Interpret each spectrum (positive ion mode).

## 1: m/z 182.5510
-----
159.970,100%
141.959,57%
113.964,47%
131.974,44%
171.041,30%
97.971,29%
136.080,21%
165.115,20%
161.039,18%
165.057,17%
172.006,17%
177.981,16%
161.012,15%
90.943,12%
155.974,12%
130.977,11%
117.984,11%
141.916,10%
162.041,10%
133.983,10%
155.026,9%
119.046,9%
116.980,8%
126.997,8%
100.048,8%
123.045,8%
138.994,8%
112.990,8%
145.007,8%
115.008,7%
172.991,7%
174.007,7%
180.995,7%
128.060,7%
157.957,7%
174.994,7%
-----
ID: Reads as inorganic or metal-containing ion. This scan alone may not settle the call. (p = 0.75). Observed at 0.4 min.

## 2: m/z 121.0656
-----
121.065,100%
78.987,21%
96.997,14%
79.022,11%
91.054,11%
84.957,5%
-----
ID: Ion formula C8H9O+; adduct and structure open. This scan alone may not settle the call. Observed at 0.5 min.

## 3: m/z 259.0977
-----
259.097,100% precursor
229.051,26% C13H9O4+ (C2H6 lost)
227.071,13% C14H11O3+ (CH4O lost)
189.055,8% C11H9O3+ (C4H6O lost)
201.057,7%
217.050,7% C12H9O4+ (C3H6 lost)
213.058,7%
244.075,6%
230.054,4%
243.065,3% C14H11O4+ (CH4 lost)
205.048,3% C11H9O4+ (C4H6 lost)
173.060,3% C11H9O2+ (C4H6O2 lost)
217.091,3%
231.061,3%
228.070,2%
245.079,2%
229.088,2%
187.043,2%
203.060,2%
216.044,2%
203.039,1%
215.018,1%
202.026,1%
214.971,1%
218.056,1%
170.996,1%
202.825,1%
124.995,1%
182.082,1%
215.070,1% C13H11O3+ (C2H4O lost)
214.042,1%
145.104,1%
174.030,1%
193.047,1%
250.061,1%
152.066,1%
-----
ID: Ion formula C15H15O4+; adduct and structure open. This scan alone may not settle the call. (p = 0.96). Observed at 0.4 min.
Ranked candidates for C15H14O4 [M+H]+: 5-Methoxyseselin, COc1cc2c(c3oc(=O)ccc13)C=CC(C)(C)O2 (0.07) | Alloxanthoxyletin, COc1cc2oc(=O)ccc2c2c1C=CC(C)(C)O2 (0.05) | other (0.88)

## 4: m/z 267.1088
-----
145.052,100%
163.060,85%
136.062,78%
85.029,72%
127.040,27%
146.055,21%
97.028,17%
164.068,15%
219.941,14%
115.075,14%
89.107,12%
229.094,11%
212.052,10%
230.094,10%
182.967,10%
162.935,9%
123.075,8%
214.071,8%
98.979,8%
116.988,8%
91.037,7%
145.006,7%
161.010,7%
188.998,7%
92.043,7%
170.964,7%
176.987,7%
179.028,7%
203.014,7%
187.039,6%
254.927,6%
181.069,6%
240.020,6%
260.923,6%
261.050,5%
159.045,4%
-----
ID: Ion formula C10H19O8+; adduct and structure open. This scan alone may not settle the call. Observed at 0.4 min.

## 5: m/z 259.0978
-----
259.098,100% precursor
229.049,20% C13H9O4+ (C2H6 lost)
205.050,5% C11H9O4+ (C4H6 lost)
227.071,4% C14H11O3+ (CH4O lost)
243.064,4% C14H11O4+ (CH4 lost)
244.071,3%
217.047,3%
202.031,2%
231.104,2%
203.074,2%
161.061,2%
201.056,2% C12H9O3+ (C3H6O lost)
203.043,2%
213.057,2%
228.075,2%
202.082,2%
181.068,2%
188.079,1%
209.051,1%
173.061,1%
217.088,1%
202.058,1%
248.014,1%
177.059,1%
230.043,1%
189.059,1%
122.845,1%
129.104,1%
216.046,1%
137.100,1%
199.074,1% C13H11O2+ (C2H4O2 lost)
126.055,1%
229.008,1%
232.999,1%
152.049,1%
213.091,1% C14H13O2+ (CH2O2 lost)
-----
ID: Ion formula C15H15O4+; adduct and structure open. This scan alone may not settle the call. (p = 0.97). Observed at 0.4 min.
Ranked candidates for C15H14O4 [M+H]+: 5-Methoxyseselin, COc1cc2c(c3oc(=O)ccc13)C=CC(C)(C)O2 (0.07) | Alloxanthoxyletin, COc1cc2oc(=O)ccc2c2c1C=CC(C)(C)O2 (0.06) | Xanthoxyletin, COc1c2c(cc3oc(=O)ccc13)OC(C)(C)C=C2 (0.05) | other (0.82)

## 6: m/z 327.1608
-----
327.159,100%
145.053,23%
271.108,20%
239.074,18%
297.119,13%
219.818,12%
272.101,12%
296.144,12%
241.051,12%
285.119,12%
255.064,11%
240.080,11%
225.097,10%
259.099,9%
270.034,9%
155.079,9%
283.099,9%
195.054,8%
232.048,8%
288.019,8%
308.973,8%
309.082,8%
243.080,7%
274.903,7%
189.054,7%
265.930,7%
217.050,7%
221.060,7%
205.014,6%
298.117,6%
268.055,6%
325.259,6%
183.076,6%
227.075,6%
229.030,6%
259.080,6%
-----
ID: Ion formula C20H23O4+; adduct and structure open. This scan alone may not settle the call. Observed at 0.5 min.

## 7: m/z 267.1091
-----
145.050,100% C6H9O4+
85.029,97% C4H5O2+
163.062,71%
136.062,63%
127.039,49% C6H7O3+
105.056,24% C4H9O3+
109.030,21%
97.027,18% C5H5O2+
95.090,11%
177.023,11%
203.028,11%
164.065,9%
245.064,8%
128.040,8%
251.062,8%
87.045,8% C4H7O2+
103.036,7%
91.039,7% C3H7O3+
181.010,7%
236.946,7%
88.051,7%
147.118,7%
84.975,6%
226.943,6%
146.054,6%
115.036,6%
206.026,6%
143.978,6%
130.089,5%
219.003,5%
191.095,5%
188.038,4%
215.971,4%
263.051,4%
-----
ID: Ion formula C10H19O8+; adduct and structure open. This scan alone may not settle the call. (p = 0.91). Observed at 0.4 min.

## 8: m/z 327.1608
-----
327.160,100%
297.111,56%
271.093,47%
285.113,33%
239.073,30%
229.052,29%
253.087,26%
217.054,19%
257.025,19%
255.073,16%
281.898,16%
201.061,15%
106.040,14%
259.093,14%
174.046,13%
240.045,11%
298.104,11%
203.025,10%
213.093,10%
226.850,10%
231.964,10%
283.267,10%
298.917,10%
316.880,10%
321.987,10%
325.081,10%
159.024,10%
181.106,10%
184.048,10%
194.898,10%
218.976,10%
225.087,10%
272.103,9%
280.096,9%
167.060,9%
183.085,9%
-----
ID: Best ion formula, uncertain: C20H23O4+. This scan alone may not settle the call. Observed at 0.7 min.

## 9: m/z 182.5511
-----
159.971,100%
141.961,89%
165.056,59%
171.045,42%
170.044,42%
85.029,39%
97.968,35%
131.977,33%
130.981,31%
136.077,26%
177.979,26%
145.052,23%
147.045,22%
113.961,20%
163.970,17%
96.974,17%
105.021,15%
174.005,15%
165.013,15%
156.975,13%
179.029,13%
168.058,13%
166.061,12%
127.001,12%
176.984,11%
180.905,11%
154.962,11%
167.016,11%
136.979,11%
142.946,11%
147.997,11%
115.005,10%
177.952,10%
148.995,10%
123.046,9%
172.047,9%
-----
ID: Reads as inorganic or metal-containing ion. This scan alone may not settle the call. (p = 0.78). Observed at 0.4 min.

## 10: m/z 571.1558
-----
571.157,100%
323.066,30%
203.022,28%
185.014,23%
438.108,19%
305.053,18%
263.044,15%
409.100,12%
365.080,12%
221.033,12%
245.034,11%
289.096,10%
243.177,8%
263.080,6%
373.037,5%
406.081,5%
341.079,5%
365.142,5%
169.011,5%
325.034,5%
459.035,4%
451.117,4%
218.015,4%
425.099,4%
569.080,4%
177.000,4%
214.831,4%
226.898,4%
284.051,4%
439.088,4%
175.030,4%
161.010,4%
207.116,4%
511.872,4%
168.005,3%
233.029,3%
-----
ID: Neutral losses: C6H10O4 to 425.099, C6H10O5 to 409.100. Formula: undetermined. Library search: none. Observed at 0.6 min.

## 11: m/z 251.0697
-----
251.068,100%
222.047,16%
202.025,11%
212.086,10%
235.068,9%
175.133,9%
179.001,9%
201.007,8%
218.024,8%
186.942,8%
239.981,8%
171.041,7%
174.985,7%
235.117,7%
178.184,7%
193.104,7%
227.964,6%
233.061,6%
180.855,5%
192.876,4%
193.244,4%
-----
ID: Best ion formula, uncertain: C14H12NaO3+. Another ion of the same compound would help confirm this. Observed at 0.5 min.

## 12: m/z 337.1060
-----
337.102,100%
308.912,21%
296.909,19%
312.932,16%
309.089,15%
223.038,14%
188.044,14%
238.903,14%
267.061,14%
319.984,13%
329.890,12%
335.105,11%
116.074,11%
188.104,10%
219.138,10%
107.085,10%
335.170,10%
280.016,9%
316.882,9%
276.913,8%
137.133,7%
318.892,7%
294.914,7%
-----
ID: Best ion formula, uncertain: C18H18NaO5+. Another ion of the same compound would help confirm this. Observed at 0.7 min.

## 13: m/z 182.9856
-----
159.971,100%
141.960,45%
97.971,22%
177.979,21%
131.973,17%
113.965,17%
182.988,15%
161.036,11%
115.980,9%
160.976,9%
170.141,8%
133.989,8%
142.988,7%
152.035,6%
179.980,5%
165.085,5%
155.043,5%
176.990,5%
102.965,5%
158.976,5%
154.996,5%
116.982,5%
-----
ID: Reads as inorganic or metal-containing ion. (p = 0.80). Observed at 0.7 min.

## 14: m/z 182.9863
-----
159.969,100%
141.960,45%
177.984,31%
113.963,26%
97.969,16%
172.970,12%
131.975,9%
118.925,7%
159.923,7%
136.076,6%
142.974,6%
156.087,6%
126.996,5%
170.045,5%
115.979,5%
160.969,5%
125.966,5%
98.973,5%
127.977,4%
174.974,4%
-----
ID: Reads as inorganic or metal-containing ion. (p = 0.80). Observed at 0.7 min.

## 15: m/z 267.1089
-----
85.029,100% C4H5O2+
145.049,74% C6H9O4+
136.064,61%
127.039,54% C6H7O3+
163.061,36% C6H11O5+
87.040,15%
91.038,15% C3H7O3+
146.053,13%
97.028,13% C5H5O2+
229.089,11%
145.022,10%
86.031,8%
109.027,7% C6H5O2+
100.050,7%
223.991,7%
224.948,6%
255.083,6%
265.190,6%
128.041,5%
163.035,5%
105.058,5%
163.011,5%
196.926,5%
231.143,5%
213.949,4%
99.042,4%
164.064,4%
245.041,4%
-----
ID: Best ion formula, uncertain: C10H19O8+. (p = 0.57). Observed at 0.4 min.

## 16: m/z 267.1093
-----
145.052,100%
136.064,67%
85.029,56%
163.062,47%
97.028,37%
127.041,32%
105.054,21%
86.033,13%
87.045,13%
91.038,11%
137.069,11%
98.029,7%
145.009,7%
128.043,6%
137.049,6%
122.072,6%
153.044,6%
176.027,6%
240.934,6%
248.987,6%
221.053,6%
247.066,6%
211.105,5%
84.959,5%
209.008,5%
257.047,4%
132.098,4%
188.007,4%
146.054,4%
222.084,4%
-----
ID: Ion formula C10H19O8+; adduct and structure open. This scan alone may not settle the call. Much of the strong signal is not assigned to this ion. Observed at 0.4 min.

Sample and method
Organism or sample type: Citrus sinensis
MS platform: maXis 4G
Preparation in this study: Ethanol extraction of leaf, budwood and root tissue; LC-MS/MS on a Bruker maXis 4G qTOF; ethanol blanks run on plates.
Genotype: rootstock Swingle
Material: Budwood
Strain: Hamlin scion
Disease rating: 3.5
Extract: ethanol
Health: Sick
Setting: orchard grove
Dataset: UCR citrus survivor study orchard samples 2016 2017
